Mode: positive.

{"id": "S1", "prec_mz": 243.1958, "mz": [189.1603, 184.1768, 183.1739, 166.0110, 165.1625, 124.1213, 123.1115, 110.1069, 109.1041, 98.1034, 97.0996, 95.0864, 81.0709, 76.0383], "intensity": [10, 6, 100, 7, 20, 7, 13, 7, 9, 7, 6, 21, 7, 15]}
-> The ion is C14H27O3+. A better scan would help confirm this. Observed at 351 s.
Ranked candidates for C14H26O3 [M+H]+: [(Z)-12-hydroxydodec-9-enyl] acetate, CC(=O)OCCCCCCCCC=CCCO, p=0.13 | none of these, p=0.87
Peak formulas, by exact mass: 95.0864 = C7H11+ | 183.1739 = C12H23O+

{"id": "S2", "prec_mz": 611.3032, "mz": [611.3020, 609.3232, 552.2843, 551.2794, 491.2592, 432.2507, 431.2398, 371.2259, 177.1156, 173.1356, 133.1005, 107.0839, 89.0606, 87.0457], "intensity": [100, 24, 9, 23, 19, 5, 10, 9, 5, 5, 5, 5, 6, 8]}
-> Best ion formula, uncertain: C29H48NaO12+. A better scan would help confirm this. Observed at 358 s.

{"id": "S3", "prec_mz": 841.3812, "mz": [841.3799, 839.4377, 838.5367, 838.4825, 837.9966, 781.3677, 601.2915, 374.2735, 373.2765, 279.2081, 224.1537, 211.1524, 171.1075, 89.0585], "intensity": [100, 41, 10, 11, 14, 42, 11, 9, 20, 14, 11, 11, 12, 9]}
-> Best ion formula, uncertain: C39H62NaO18+. Another ion of the same compound would help confirm this. Observed at 359 s.

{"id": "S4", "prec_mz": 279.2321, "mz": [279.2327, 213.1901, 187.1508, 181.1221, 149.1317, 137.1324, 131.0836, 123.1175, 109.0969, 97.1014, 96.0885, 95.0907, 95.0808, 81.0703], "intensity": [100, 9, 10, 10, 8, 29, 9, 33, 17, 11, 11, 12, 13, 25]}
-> A weak lead: FA 18:2;O, C18H32O3, [M+H-H2O]+. Observed at 343 s.

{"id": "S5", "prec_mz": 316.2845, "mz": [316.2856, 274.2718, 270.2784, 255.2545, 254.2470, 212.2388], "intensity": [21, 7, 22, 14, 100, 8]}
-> Best ion formula, uncertain: C18H38NO3+. Another ion of the same compound would help confirm this. Observed at 361 s.
Peak formulas, by exact mass: 254.2470 = C16H32NO+ | 270.2784 = C17H36NO+ | 316.2856 = C18H38NO3+ (precursor)

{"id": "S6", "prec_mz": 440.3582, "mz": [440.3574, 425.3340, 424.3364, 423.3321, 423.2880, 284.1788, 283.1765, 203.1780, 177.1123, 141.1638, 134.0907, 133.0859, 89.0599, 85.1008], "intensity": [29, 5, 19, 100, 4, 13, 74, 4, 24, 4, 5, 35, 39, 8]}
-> Tentatively CCCCCCCCCCOCCOCCOCCOCCOCCOCCO or a related isomer (C22H46O7, [M+NH4]+). Class: Organooxygen compounds. Observed at 352 s.
Ranked candidates for C22H46O7 [M+NH4]+: CCCCCCCCCCOCCOCCOCCOCCOCCOCCO, p=0.61 | CC(C)CCCCCCCOCCOCCOCCOCCOCCOCCO, p=0.05 | CCCCCC(CCC)COCCOCCOCCOCCOCCOCCO, p=0.03 | none of these, p=0.31
Peak formulas, by exact mass: 85.1008 = C6H13+ | 89.0599 = C4H9O2+ | 133.0859 = C6H13O3+ | 141.1638 = C10H21+ | 177.1123 = C8H17O4+ | 423.3321 = C22H47O7+ | 440.3574 = C22H50NO7+ (precursor)

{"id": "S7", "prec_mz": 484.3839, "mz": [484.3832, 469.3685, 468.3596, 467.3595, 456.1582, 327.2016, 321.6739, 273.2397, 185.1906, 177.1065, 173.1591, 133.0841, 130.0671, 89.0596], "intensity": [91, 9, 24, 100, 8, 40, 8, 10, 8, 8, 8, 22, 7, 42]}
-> Best ion formula, uncertain: C24H54NO8+. A better scan would help confirm this. Observed at 354 s.
Ranked candidates for C24H50O8 [M+NH4]+: CCCCCCCCCCOCCOCCOCCOCCOCCOCCOCCO, p=0.24 | none of these, p=0.76
Peak formulas, by exact mass: 89.0596 = C4H9O2+ | 185.1906 = C12H25O+ | 327.2016 = C14H31O8+ | 467.3595 = C24H51O8+ | 484.3832 = C24H54NO8+ (precursor)

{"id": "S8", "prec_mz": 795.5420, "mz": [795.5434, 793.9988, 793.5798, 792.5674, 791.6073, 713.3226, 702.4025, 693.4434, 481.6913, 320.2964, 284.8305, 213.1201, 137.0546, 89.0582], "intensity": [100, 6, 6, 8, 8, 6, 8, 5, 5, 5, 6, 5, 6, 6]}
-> Best ion formula, uncertain: C39H80NaO14+. Another ion of the same compound would help confirm this. Observed at 346 s.

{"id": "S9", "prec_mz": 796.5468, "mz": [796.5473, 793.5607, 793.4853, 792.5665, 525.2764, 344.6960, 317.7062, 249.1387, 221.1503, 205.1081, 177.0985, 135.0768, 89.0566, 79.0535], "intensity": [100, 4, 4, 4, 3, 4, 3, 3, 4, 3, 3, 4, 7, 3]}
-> Best ion formula, uncertain: C42H80NNaO9P+. Another ion of the same compound would help confirm this. Observed at 350 s.

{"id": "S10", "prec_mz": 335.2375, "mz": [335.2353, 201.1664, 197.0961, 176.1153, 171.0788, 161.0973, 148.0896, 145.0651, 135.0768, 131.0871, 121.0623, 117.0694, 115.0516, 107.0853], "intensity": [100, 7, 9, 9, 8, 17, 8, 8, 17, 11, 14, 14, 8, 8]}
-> Best ion formula, uncertain: C24H31O+. Another ion of the same compound would help confirm this. Observed at 339 s.

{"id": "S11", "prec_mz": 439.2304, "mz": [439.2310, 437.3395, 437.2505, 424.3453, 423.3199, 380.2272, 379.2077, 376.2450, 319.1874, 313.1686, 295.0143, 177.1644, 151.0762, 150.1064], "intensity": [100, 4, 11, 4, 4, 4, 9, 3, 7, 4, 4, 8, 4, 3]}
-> Best ion formula, uncertain: C21H36NaO8+. Observed at 342 s.

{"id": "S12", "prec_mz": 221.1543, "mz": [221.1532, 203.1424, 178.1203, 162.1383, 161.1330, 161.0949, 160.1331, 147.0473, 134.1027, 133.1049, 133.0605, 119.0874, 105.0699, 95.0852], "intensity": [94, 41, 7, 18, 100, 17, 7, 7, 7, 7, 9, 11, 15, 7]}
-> Best ion formula, uncertain: C14H21O2+. Observed at 344 s.
Peak formulas, by exact mass: 95.0852 = C7H11+ | 105.0699 = C8H9+ | 161.1330 = C12H17+ | 203.1424 = C14H19O+ | 221.1532 = C14H21O2+ (precursor)

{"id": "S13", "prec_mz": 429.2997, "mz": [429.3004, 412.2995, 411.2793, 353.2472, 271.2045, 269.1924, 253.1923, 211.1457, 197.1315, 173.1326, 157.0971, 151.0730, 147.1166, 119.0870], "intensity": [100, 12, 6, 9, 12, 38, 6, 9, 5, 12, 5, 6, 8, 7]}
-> Best ion formula, uncertain: C27H41O4+. Observed at 363 s.

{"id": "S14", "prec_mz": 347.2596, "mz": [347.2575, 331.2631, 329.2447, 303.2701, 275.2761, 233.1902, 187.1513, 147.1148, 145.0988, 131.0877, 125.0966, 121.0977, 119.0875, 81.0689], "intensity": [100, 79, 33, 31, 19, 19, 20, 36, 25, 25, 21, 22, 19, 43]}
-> Best ion formula, uncertain: C22H35O3+. A better scan would help confirm this. Observed at 342 s.

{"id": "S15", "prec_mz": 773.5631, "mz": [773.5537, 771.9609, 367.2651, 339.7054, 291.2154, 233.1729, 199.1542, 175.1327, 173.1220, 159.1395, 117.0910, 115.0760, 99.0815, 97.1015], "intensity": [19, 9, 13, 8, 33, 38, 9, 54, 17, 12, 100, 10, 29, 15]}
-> Ion C39H81O14+, likely [M+H]+ of C39H80O14; structure open. Observed at 349 s.
Ranked candidates for C39H80O14 [M+H]+: CC(O)COC(C)COC(C)COC(C)COC(C)COC(C)COC(C)COC(C)COC(C)COC(C)COC(C)COC(C)COC(C)CO, p=0.38 | none of these, p=0.62
Peak formulas, by exact mass: 97.1015 = C7H13+ | 115.0760 = C6H11O2+ | 117.0910 = C6H13O2+ | 175.1327 = C9H19O3+ | 291.2154 = C15H31O5+ | 773.5537 = C39H81O14+ (precursor)

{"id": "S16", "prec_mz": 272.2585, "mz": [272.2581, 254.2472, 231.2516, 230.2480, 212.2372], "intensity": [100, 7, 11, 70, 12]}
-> Tentatively N-dodecyl-N-(2-hydroxyethyl)acetamide, CCCCCCCCCCCCN(CCO)C(C)=O or a related isomer (C16H33NO2, [M+H]+). Class: Carboxylic acids and derivatives. Observed at 360 s.
Ranked candidates for C16H33NO2 [M+H]+: N-dodecyl-N-(2-hydroxyethyl)acetamide, CCCCCCCCCCCCN(CCO)C(C)=O, p=0.70 | none of these, p=0.30
Peak formulas, by exact mass: 212.2372 = C14H30N+ | 230.2480 = C14H32NO+ | 254.2472 = C16H32NO+ | 272.2581 = C16H34NO2+ (precursor)

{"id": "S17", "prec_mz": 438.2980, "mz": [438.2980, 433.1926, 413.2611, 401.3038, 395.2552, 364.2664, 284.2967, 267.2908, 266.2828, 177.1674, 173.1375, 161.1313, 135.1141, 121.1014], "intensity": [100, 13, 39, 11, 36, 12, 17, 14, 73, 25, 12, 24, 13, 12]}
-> Best ion formula, uncertain: C21H45NO6P+. Observed at 359 s.

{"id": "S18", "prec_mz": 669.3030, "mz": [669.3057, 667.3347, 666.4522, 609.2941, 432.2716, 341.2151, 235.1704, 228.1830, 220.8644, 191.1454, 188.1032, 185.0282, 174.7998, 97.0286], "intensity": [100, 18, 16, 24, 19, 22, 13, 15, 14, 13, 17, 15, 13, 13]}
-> Best ion formula, uncertain: C39H42N4NaO5+. Another ion of the same compound would help confirm this. Observed at 346 s.

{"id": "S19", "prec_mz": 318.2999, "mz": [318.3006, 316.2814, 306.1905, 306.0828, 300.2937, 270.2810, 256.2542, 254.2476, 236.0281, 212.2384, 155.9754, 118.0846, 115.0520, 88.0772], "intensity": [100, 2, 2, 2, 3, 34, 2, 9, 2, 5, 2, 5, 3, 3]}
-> Best ion formula, uncertain: C18H40NO3+. Observed at 363 s.

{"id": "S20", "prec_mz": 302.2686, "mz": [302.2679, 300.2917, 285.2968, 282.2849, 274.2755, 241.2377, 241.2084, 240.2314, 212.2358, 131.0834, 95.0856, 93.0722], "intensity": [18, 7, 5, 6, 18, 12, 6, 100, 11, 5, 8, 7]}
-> Ion C17H36NO3+, likely [M+H]+ of C17H35NO3; structure open. A better scan would help confirm this. Observed at 357 s.
Peak formulas, by exact mass: 95.0856 = C7H11+ | 240.2314 = C15H30NO+ | 302.2679 = C17H36NO3+ (precursor)

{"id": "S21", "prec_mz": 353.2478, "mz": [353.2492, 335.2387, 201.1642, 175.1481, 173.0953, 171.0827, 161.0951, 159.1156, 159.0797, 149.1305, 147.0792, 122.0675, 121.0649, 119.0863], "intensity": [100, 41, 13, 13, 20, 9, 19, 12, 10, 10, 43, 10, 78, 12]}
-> Best ion formula, uncertain: C24H33O2+. A better scan would help confirm this. Observed at 339 s.
Ranked candidates for C24H32O2 [M+H]+: Quinbolone, CC12C=CC(=O)C=C1CCC1C2CCC2(C)C(OC3=CCCC3)CCC12, p=0.20 | COc1ccc2c(c1)CCC1C2CCC2(C)C1CCC21CCCCC1=O, p=0.04 | CCCCCC1=CC2C(CCC3(C)C(=O)CCC23)C2(C)C=CC(=O)C=C12, p=0.03 | COc1ccc2c(c1)CCC1C2CCC2(C)C13CCC2(C(C)=O)C(C)C3, p=0.03 | COc1ccc2c(c1)CCC1C2CCC2(C)C(=O)C3(CCCCC3)CC12, p=0.03 | none of these, p=0.67
Peak formulas, by exact mass: 119.0863 = C9H11+ | 121.0649 = C8H9O+ | 159.0797 = C11H11O+ | 161.0951 = C11H13O+ | 173.0953 = C12H13O+ | 175.1481 = C13H19+ | 201.1642 = C15H21+ | 353.2492 = C24H33O2+ (precursor)

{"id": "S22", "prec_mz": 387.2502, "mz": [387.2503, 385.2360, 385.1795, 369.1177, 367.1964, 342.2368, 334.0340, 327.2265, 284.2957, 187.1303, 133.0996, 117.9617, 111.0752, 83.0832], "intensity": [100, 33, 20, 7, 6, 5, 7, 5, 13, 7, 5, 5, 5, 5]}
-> Best ion formula, uncertain: C22H36NaO4+. Observed at 337 s.

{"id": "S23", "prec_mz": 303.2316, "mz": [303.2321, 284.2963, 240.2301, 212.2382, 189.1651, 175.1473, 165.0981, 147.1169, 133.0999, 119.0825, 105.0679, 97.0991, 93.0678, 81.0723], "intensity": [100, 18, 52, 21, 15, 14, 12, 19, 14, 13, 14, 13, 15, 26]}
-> The ion is C20H31O2+. Observed at 360 s.

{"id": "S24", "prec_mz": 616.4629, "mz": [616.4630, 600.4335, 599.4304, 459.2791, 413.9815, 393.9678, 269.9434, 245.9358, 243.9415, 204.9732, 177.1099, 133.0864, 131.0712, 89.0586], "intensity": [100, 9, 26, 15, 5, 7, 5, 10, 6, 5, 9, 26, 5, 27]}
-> Best ion formula, uncertain: C30H66NO11+. Observed at 352 s.

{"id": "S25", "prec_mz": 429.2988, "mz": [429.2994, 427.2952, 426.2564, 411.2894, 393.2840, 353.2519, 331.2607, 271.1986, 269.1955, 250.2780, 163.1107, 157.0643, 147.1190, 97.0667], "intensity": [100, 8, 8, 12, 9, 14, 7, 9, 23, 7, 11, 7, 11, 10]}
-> The ion is C27H41O4+. A better scan would help confirm this. Observed at 343 s.

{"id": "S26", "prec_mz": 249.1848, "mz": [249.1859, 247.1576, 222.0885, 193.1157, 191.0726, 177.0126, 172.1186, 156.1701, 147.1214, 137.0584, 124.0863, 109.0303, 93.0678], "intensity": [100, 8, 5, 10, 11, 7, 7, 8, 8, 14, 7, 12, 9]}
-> The ion is C16H25O2+. A better scan would help confirm this. Observed at 355 s.

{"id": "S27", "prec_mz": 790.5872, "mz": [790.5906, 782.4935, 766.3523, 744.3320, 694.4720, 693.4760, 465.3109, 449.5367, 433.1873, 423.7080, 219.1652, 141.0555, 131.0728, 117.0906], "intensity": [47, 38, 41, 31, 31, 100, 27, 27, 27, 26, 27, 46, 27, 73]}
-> Best ion formula, uncertain: C39H84NO14+. A better scan would help confirm this. Some main peaks are unassigned, so the spectrum may be mixed. Observed at 346 s.

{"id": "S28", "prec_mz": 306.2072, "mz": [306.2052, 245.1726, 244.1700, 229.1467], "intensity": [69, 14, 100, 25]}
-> Ion C18H28NO3+, likely [M+H]+ of C18H27NO3; structure open. Observed at 337 s.
Peak formulas, by exact mass: 229.1467 = C15H19NO+• | 244.1700 = C16H22NO+ | 306.2052 = C18H28NO3+ (precursor)

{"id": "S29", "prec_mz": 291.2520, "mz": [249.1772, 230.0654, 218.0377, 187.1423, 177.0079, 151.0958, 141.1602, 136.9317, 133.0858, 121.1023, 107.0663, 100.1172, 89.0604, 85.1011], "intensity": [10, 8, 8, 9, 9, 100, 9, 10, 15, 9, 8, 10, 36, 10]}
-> Best ion formula, uncertain: C16H35O4+. Observed at 351 s.
Ranked candidates for C16H34O4 [M+H]+: 2-[2-(2-decoxyethoxy)ethoxy]ethanol, CCCCCCCCCCOCCOCCOCCO, p=0.14 | none of these, p=0.86
Peak formulas, by exact mass: 85.1011 = C6H13+ | 151.0958 = C6H15O4+

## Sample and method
Sample origin: Homo sapiens
Mass spectrometer: maXis
Study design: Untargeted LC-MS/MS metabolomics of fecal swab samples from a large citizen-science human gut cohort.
This injection: clinical group: unhealthy (not otherwise specified); extract: 90% ethanol, resuspended in 50% methanol; material: feces
Project: AmericanGut3K dataset
MassIVE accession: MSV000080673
